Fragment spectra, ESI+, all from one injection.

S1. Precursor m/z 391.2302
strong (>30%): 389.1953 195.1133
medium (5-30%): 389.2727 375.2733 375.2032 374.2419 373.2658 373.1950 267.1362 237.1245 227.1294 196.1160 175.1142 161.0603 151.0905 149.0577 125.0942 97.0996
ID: Ion formula probably C19H35O8+. A better scan would help confirm this. Eluted at 4.4 min.

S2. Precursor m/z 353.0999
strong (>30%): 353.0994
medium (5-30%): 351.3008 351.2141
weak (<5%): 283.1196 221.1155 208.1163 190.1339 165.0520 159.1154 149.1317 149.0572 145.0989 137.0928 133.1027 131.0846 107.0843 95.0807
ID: Ion formula probably C18H18NaO6+. A better scan would help confirm this. Eluted at 5.1 min.

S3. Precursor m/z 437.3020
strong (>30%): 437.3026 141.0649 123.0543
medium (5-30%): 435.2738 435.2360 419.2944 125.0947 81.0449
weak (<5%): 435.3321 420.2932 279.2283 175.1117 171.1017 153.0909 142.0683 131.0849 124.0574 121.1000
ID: Mass differences fit H2O to 419.2944. C24H41N2O5+; most likely C24H40N2O5 as [M+H]+. No structure assigned. A better scan would help confirm this. Eluted at 4.9 min.

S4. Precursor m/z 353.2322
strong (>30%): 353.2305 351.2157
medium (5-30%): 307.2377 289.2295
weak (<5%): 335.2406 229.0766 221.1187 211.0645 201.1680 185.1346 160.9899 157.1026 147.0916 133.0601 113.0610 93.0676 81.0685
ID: Ion formula probably C18H34NaO5+. A better scan would help confirm this. Eluted at 4.7 min.

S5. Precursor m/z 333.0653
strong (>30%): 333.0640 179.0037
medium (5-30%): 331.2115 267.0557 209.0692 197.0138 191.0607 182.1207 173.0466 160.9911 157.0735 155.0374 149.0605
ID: [M+Na]+ of C12H14N4O4S, probably Sulfadimethoxine, COc1cc(NS(=O)(=O)c2ccc(N)cc2)nc(OC)n1. Likely class: Benzene and substituted derivatives. This ion alone may not settle the call. Eluted at 3.9 min.

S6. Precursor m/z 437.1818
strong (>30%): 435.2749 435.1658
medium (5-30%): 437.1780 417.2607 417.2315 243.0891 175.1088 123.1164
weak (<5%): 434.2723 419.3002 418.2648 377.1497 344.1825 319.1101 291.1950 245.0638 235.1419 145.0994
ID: C20H30NaO9+; most likely C20H30O9 as [M+Na]+. No structure assigned. Eluted at 4.7 min.

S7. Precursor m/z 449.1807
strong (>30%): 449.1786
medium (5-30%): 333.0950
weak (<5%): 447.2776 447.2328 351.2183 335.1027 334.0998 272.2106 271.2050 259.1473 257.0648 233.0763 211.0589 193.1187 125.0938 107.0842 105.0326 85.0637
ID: Ion formula probably C21H30NaO9+. A better scan would help confirm this. Eluted at 5.0 min.

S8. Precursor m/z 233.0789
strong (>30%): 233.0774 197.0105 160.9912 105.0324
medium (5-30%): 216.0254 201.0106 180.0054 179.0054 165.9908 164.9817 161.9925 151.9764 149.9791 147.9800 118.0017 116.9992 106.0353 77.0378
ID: [M+Na]+ of C11H14O4; best candidate, uncertain: 2-(2-Hydroxyethoxy)ethyl benzoate, O=C(OCCOCCO)c1ccccc1. Eluted at 3.8 min.

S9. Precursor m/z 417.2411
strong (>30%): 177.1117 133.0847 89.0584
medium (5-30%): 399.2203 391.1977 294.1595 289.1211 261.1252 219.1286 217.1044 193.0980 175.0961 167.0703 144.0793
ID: Probably not a sample metabolite as such: magnesium adduct ion, MgC13H37N4O9+. Eluted at 3.7 min.

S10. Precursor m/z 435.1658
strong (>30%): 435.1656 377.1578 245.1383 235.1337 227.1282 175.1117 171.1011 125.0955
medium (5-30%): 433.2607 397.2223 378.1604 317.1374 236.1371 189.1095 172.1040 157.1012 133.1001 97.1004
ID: Ion formula probably C20H28NaO9+. A better scan would help confirm this. Eluted at 4.7 min.

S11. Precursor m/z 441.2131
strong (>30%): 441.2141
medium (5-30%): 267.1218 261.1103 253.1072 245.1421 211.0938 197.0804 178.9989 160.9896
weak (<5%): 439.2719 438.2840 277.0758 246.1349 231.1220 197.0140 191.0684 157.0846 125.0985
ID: Ion formula probably C20H34NaO9+. A better scan would help confirm this. Eluted at 4.5 min.

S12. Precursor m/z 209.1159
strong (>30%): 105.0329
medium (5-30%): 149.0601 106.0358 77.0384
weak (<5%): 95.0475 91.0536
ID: C12H17O3+; most likely C12H16O3 as [M+H]+. No structure assigned. A better scan would help confirm this. Eluted at 4.0 min.
Possible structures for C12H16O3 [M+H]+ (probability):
2-propoxyethyl benzoate, CCCOCCOC(=O)c1ccccc1: 24%
2-propan-2-yloxyethyl benzoate, CC(C)OCCOC(=O)c1ccccc1: 6%
not listed: 70%

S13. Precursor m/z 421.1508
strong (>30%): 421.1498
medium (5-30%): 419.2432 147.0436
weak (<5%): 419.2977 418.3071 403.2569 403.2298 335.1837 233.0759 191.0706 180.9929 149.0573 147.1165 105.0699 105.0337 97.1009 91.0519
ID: Ion formula probably C19H26NaO9+. This ion alone may not settle the call. Eluted at 4.5 min.

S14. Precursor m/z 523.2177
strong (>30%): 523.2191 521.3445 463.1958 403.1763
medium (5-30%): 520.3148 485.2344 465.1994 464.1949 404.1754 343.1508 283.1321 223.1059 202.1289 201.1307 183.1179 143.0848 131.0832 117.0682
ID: Mass differences fit C2H4O2 to 463.1958, C6H12O6 to 343.1508. Fragments: 343.1508 C18H24NaO5+, 183.1179 C14H15+. C24H36NaO11+; most likely C24H36O11 as [M+Na]+. No structure assigned. Eluted at 5.0 min.

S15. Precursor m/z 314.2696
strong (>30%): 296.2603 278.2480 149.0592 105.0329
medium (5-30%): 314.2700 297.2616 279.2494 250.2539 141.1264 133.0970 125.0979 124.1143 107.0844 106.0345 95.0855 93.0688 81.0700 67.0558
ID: Mass differences fit H2O to 296.2603, 2 H2O to 278.2480, CH2O2 + H2O to 250.2539. Fragment formulas: 296.2603 C18H34NO2+, 278.2480 C18H32NO+, 105.0329 C7H5O+, 93.0688 C7H9+. C18H36NO3+; most likely C18H35NO3 as [M+H]+. No structure assigned. Eluted at 4.9 min.

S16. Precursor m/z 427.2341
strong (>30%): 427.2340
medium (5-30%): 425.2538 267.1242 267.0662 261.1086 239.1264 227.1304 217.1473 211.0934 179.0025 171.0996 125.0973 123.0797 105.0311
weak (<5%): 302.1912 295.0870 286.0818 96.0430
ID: Ion formula probably C20H36NaO8+. Eluted at 4.6 min.

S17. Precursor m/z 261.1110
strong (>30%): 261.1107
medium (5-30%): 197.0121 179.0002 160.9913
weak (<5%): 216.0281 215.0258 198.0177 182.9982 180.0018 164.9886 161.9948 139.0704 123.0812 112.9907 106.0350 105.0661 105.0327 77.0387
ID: Ion formula probably C13H18NaO4+. This ion alone may not settle the call. Eluted at 4.6 min.

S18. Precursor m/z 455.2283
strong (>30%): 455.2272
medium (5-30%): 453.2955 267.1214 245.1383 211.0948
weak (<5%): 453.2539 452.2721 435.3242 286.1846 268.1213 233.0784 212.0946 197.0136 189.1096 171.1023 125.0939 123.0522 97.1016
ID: Assigned ions: 171.1023 C9H15O3+, 125.0939 C6H14NaO+. Ion formula probably C21H36NaO9+. Eluted at 4.7 min.

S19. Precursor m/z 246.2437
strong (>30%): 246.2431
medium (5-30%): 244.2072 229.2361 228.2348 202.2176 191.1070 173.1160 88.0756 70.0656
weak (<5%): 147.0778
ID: Mass differences fit H2O to 228.2348. Peaks explained: 228.2348 C14H30NO+, 88.0756 C4H10NO+, 70.0656 C4H8N+. Ion formula C14H32NO2+; adduct and structure open. Eluted at 4.5 min.

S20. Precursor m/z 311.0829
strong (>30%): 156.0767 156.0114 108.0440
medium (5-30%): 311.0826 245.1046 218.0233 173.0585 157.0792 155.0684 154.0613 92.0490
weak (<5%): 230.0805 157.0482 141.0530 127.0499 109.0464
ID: [M+H]+ of C12H14N4O4S, probably Sulfadimethoxine, COc1cc(NS(=O)(=O)c2ccc(N)cc2)nc(OC)n1. Likely class: Benzene and substituted derivatives. Eluted at 3.9 min.
Possible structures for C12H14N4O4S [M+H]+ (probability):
Sulfadimethoxine, COc1cc(NS(=O)(=O)c2ccc(N)cc2)nc(OC)n1: 79%
sulphamoprine, COc1cc(OC)nc(NS(=O)(=O)c2ccc(N)cc2)n1: 9%
Sulfadoxine, COc1ncnc(NS(=O)(=O)c2ccc(N)cc2)c1OC: 5%
not listed: 7%

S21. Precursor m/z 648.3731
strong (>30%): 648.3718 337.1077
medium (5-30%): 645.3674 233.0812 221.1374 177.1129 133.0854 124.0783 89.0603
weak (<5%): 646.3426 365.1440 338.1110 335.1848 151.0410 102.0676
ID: Low-mass fragments fit 89.0603 C4H9O2+. Candidate ion formulas, none certain: C35H54NO10+, score 0.21. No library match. Eluted at 4.1 min.

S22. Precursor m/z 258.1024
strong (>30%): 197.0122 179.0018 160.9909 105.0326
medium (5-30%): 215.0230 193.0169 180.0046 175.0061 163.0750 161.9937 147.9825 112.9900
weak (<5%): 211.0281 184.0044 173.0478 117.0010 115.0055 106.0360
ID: Reads as metal adduct ion. Eluted at 4.5 min.

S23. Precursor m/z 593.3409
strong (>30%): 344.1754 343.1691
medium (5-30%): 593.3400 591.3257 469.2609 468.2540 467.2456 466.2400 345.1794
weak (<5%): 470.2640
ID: C33H45N4O6+; most likely C33H44N4O6 as [M+H]+. No structure assigned. Likely class: Tetrapyrroles and derivatives. A better scan would help confirm this. Eluted at 4.1 min.
Possible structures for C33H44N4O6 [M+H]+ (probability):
CCC1=C(C)C(=O)NC1CC1=NC(=Cc2[nH]c(CC3NC(=O)C(CC)C3C)c(C)c2CCC(=O)O)C(CCC(=O)O)=C1C (in silico): 10%
CCC=C(C)C(Cc1[nH]c(C=C2N=C(CC3NC(=O)C(C)=C3CC)C(C)=C2CCC(=O)O)c(CCC(=O)O)c1C)NC=O: 3%
not listed: 87%

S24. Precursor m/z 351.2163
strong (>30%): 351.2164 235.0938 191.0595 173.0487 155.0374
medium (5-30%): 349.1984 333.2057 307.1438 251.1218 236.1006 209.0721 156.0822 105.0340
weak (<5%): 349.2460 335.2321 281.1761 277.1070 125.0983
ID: Mass differences fit H2O to 333.2057. Ion formula probably C18H32NaO5+. A better scan would help confirm this. Eluted at 3.9 min.

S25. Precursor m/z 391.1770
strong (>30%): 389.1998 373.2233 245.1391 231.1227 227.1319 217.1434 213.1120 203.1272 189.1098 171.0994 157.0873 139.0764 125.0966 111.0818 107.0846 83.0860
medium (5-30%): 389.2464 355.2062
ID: Low-mass fragments fit 83.0860 C6H11+. Formula: undetermined. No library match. Eluted at 4.4 min.

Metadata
Organism or sample type: Homo sapiens
Acquired on: maXis
Preparation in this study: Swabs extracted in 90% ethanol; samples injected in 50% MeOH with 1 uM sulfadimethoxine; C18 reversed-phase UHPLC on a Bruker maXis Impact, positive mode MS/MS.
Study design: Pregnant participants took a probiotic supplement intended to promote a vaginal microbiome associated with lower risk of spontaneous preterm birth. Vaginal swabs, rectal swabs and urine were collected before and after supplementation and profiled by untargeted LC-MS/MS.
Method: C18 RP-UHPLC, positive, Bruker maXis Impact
Material: rectal swab
Treatment: before probiotic supplement
Clinical group: pregnant
Study: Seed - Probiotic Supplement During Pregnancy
